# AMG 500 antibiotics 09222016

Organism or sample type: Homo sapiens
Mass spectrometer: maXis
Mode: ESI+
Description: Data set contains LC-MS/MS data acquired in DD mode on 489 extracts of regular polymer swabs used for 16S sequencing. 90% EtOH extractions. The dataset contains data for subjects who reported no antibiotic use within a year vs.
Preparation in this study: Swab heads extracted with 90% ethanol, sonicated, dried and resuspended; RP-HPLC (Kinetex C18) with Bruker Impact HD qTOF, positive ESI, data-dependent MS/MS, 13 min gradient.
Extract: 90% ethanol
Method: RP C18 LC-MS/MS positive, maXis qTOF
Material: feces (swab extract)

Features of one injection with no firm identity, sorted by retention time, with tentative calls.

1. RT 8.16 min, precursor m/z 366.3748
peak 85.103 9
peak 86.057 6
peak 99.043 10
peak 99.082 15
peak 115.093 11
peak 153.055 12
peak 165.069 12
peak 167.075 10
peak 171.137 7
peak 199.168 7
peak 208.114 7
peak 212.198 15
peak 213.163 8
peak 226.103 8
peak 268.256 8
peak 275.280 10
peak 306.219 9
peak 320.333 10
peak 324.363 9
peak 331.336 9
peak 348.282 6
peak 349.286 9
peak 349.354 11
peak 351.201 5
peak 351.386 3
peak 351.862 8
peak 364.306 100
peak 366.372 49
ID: The ion is C24H48NO+. A better scan would help confirm this.

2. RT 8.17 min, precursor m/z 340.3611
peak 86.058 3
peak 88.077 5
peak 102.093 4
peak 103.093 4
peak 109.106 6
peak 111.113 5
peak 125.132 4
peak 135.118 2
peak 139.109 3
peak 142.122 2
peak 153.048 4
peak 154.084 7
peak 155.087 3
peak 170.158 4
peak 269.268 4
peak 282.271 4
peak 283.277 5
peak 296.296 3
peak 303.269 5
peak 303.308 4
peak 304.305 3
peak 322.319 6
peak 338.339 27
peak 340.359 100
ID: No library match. No formula scored well. Fragments with one fitting formula: 135.118 C10H15+, 125.132 C9H17+, 88.077 C4H10NO+.

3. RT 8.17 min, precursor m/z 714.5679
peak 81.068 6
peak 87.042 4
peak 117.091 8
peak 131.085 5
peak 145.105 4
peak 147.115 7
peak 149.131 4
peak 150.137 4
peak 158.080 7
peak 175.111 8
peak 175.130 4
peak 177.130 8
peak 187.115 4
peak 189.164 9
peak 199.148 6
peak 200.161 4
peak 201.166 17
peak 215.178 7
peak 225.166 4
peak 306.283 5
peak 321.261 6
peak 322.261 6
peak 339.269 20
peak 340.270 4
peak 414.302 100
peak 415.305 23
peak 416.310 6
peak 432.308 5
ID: C44H76NO6+; most likely C44H75NO6 as [M+H]+. No structure assigned. Likely class: Steroids and steroid derivatives. Estimated probability 0.90.
Structure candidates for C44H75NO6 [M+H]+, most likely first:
- CCCCCCCCC=CCCCCCCCC(=O)OC1CCC2(C)C(CCC3C2CC(O)C2(C)C(C(C)CCC(=O)NCC(=O)O)CCC32)C1 (in silico) (0.10)
- CCCCCCCCC=CCCCCCCCC(=O)OC1CC2C(CCC3CC(O)CCC32C)C2CCC(C(C)CCC(=O)NCC(=O)O)C12C (in silico) (0.03)
- none of these (0.87)
Assigned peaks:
- 117.091 C6H13O2+
- 131.085 C10H11+
- 175.111 C12H15O+
- 189.164 C14H21+
- 199.148 C15H19+
- 322.261 C16H36NO5+
- 339.269 C24H35O+
- 414.302 C26H40NO3+

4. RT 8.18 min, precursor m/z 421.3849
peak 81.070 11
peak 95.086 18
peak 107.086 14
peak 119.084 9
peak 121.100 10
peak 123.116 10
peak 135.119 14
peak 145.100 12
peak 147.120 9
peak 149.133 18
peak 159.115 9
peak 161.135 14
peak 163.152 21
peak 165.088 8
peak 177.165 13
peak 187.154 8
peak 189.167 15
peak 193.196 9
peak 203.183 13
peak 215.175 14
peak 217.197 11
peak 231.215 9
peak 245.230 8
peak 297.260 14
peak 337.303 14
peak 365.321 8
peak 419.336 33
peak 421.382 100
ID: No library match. No formula scored well. Neutral losses: C4H8 to 365.321. Fragments with one fitting formula: 149.133 C11H17+, 107.086 C8H11+, 95.086 C7H11+, 81.070 C6H9+.

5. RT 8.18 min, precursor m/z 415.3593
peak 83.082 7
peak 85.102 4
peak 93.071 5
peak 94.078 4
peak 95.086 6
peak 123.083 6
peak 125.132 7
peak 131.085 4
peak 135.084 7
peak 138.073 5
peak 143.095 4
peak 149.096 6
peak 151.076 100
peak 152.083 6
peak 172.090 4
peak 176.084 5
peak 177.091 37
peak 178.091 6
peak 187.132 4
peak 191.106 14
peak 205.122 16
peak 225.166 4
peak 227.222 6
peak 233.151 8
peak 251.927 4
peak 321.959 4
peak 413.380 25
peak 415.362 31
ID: Tentative composition C28H47O2+. A better scan would help confirm this. Estimated probability 0.84.
Structure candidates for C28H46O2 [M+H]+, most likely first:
- CC(=CCCC1(C)CCc2cc(O)c(C)c(C)c2O1)CCCC(C)CCCC(C)C (0.10)
- CC(C)=CCCC(C)CCCC(C)CCCC1(C)CCc2cc(O)c(C)c(C)c2O1 (0.10)
- CC(=CCCC(C)CCCC1(C)CCc2cc(O)c(C)c(C)c2O1)CCCC(C)C (0.10)
- CC(=CCCC(C)CCCC1(C)CCc2c(C)c(O)cc(C)c2O1)CCCC(C)C (0.05)
- dehydro-gamma-tocopherol, Cc1c(O)cc2c(c1C)OC(C)(CCCC(C)CCCC(C)CCCC(C)C)C=C2 (0.04)
- none of these (0.61)
Assigned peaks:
- 93.071 C7H9+
- 95.086 C7H11+
- 125.132 C9H17+
- 149.096 C10H13O+
- 151.076 C9H11O2+
- 177.091 C11H13O2+
- 191.106 C12H15O2+
- 205.122 C13H17O2+
- 415.362 C28H47O2+ precursor

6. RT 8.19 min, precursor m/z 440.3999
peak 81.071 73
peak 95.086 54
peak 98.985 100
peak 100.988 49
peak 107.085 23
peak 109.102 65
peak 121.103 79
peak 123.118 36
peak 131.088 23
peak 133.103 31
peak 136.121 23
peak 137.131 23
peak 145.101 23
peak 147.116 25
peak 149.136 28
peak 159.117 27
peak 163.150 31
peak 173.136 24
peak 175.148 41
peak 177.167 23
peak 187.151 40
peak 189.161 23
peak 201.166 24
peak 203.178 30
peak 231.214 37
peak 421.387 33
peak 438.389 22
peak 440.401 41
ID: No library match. No formula scored well. Fragments with one fitting formula: 159.117 C12H15+, 145.101 C11H13+, 123.118 C9H15+, 109.102 C8H13+, 107.085 C8H11+, 95.086 C7H11+, 81.071 C6H9+.

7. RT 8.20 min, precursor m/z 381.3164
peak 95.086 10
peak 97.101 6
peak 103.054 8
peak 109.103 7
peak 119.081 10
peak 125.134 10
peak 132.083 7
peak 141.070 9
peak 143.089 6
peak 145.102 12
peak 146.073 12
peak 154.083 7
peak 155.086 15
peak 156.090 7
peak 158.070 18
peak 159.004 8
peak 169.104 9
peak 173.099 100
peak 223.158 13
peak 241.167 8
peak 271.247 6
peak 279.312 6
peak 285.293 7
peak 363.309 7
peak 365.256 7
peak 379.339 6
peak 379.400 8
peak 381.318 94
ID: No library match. No formula scored well. Fragments with one fitting formula: 155.086 C12H11+, 145.102 C11H13+, 141.070 C11H9+, 119.081 C4H11N2O2+, 103.054 C8H7+, 97.101 C7H13+, 95.086 C7H11+.

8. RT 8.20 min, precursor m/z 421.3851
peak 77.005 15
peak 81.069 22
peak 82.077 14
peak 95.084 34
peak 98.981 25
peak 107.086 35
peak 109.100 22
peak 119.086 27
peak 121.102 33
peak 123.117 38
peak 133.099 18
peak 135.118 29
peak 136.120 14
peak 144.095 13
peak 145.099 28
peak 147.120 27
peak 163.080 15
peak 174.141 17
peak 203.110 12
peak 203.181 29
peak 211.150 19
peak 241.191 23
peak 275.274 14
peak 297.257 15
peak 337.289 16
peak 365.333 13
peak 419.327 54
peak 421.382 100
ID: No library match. No formula scored well. Fragments with one fitting formula: 135.118 C10H15+, 123.117 C9H15+, 121.102 C9H13+, 119.086 C9H11+, 107.086 C8H11+.

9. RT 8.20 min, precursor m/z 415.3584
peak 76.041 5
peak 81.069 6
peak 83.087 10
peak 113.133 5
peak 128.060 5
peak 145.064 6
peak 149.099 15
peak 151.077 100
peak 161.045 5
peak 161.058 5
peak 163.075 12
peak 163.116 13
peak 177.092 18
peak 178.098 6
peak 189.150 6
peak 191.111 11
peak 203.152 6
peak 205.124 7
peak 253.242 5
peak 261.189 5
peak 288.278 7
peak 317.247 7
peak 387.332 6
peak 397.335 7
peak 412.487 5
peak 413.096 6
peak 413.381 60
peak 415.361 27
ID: Tentative composition C28H47O2+. A better scan would help confirm this. Estimated probability 0.85.
Structure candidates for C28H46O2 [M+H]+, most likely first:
- CC(=CCCC1(C)CCc2cc(O)c(C)c(C)c2O1)CCCC(C)CCCC(C)C (0.11)
- CC(C)=CCCC(C)CCCC(C)CCCC1(C)CCc2cc(O)c(C)c(C)c2O1 (0.11)
- CC(=CCCC(C)CCCC1(C)CCc2cc(O)c(C)c(C)c2O1)CCCC(C)C (0.11)
- CC(=CCCC(C)CCCC1(C)CCc2c(C)c(O)cc(C)c2O1)CCCC(C)C (0.06)
- dehydro-gamma-tocopherol, Cc1c(O)cc2c(c1C)OC(C)(CCCC(C)CCCC(C)CCCC(C)C)C=C2 (0.05)
- none of these (0.56)
Assigned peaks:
- 81.069 C6H9+
- 83.087 C6H11+
- 113.133 C8H17+
- 145.064 C10H9O+
- 151.077 C9H11O2+
- 163.075 C10H11O2+
- 177.092 C11H13O2+
- 205.124 C13H17O2+
- 317.247 C21H33O2+ (loss of C7H14)
- 415.361 C28H47O2+ precursor

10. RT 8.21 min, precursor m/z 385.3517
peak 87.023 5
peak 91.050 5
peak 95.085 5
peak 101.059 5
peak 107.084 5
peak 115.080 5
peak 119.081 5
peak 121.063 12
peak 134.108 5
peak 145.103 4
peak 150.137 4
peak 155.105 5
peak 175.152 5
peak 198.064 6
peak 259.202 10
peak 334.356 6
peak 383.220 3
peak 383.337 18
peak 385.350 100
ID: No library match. No formula scored well. Fragments with one fitting formula: 119.081 C4H11N2O2+, 95.085 C7H11+.

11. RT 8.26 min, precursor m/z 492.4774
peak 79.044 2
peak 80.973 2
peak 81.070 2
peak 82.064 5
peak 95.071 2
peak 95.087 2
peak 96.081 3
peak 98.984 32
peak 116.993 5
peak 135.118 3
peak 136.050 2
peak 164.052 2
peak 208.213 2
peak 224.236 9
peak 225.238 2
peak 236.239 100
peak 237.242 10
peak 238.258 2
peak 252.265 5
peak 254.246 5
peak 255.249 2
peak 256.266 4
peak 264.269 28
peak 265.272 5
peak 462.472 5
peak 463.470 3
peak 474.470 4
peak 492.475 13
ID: A weak lead: Cer 32:1;O2, C32H63NO3, [M+H-H2O]+. Estimated probability 0.58.
Assigned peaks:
- 82.064 C5H8N+
- 236.239 C16H30N+
- 254.246 C16H32NO+
- 264.269 C18H34N+
- 474.470 C32H60NO+ (loss of H2O)
- 492.475 C32H62NO2+ precursor

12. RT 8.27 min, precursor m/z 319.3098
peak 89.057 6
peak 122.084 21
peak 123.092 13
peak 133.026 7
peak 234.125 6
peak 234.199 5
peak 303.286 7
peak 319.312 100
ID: Tentative composition C21H39N2+. A better scan would help confirm this. Estimated probability 0.63.
Assigned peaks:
- 123.092 C7H11N2+
- 319.312 C21H39N2+ precursor

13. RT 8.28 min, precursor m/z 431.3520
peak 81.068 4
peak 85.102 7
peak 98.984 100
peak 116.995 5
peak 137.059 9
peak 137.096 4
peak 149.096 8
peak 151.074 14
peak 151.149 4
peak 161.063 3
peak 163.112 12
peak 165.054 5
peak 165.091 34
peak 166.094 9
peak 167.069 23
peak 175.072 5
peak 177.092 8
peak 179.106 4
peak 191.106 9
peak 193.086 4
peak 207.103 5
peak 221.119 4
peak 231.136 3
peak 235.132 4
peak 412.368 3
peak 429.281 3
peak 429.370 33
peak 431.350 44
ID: Tentative composition C28H47O3+. A better scan would help confirm this.

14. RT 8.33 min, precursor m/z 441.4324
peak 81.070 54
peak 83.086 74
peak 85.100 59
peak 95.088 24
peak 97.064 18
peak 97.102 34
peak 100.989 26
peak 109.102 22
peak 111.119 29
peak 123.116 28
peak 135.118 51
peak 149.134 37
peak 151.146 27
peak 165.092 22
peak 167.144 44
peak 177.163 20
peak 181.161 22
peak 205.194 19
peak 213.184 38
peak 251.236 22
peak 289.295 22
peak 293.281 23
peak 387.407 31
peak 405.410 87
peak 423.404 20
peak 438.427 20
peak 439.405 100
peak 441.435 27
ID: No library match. No formula scored well. Neutral losses: 2 H2O to 405.410. Fragments with one fitting formula: 167.144 C11H19O+, 135.118 C10H15+, 109.102 C8H13+, 97.102 C7H13+, 85.100 C6H13+, 83.086 C6H11+, 81.070 C6H9+.

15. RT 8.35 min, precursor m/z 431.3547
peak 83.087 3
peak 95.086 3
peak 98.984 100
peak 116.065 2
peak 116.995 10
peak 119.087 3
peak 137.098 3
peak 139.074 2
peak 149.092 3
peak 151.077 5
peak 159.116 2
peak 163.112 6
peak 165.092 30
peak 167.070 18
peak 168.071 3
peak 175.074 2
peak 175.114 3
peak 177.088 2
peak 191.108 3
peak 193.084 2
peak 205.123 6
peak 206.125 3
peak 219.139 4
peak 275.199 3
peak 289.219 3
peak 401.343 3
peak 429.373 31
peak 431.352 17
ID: Tentative composition C28H47O3+. A better scan would help confirm this. Some main peaks are unassigned, so the spectrum may be mixed.

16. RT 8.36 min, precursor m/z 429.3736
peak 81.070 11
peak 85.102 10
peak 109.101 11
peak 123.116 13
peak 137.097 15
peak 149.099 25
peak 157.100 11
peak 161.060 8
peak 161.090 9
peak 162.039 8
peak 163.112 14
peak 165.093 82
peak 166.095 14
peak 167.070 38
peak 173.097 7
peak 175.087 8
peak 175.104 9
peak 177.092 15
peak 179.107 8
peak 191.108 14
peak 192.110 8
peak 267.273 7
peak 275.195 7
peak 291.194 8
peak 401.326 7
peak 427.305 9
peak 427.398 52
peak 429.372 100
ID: Tentative composition C29H49O2+. Some main peaks are unassigned, so the spectrum may be mixed.

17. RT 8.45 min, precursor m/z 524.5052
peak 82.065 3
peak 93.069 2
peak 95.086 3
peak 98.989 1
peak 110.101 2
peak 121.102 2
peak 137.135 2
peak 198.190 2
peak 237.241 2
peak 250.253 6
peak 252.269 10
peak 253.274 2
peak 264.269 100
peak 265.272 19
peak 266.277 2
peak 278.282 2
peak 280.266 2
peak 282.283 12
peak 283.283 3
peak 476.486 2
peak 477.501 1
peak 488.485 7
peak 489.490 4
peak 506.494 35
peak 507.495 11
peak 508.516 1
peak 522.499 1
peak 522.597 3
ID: A weak lead: Cer 33:1;O2, C33H65NO3, [M+H]+. Estimated probability 0.63.
Assigned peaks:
- 250.253 C17H32N+
- 252.269 C17H34N+
- 264.269 C18H34N+
- 488.485 C33H62NO+ (loss of 2 H2O)
- 506.494 C33H64NO2+ (loss of H2O)

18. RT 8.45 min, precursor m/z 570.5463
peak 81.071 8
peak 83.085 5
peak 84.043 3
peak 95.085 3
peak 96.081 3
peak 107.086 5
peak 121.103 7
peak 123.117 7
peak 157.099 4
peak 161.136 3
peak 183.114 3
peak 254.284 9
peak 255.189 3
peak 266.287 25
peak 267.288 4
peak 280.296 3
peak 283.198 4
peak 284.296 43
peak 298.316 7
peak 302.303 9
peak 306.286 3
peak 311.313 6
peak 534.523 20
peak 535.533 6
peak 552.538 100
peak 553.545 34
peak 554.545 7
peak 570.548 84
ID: A weak lead: Cer 35:0;O3, C35H71NO4, [M+H]+. Estimated probability 0.51.
Assigned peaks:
- 81.071 C6H9+
- 83.085 C6H11+
- 107.086 C8H11+
- 123.117 C9H15+
- 254.284 C17H36N+
- 284.296 C18H38NO+
- 534.523 C35H68NO2+ (loss of 2 H2O)
- 552.538 C35H70NO3+ (loss of H2O)
- 570.548 C35H72NO4+ precursor

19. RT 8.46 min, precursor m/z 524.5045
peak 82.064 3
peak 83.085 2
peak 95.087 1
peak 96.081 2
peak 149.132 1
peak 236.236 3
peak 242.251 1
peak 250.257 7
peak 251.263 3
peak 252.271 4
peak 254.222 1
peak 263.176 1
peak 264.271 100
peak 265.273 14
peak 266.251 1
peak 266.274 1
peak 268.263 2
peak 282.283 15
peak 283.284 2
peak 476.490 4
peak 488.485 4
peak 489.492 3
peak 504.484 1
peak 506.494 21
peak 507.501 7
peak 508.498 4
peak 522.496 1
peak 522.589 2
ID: A weak lead: Cer 33:1;O2, C33H65NO3, [M+H]+. Estimated probability 0.63.
Assigned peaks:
- 264.271 C18H34N+
- 488.485 C33H62NO+ (loss of 2 H2O)
- 506.494 C33H64NO2+ (loss of H2O)
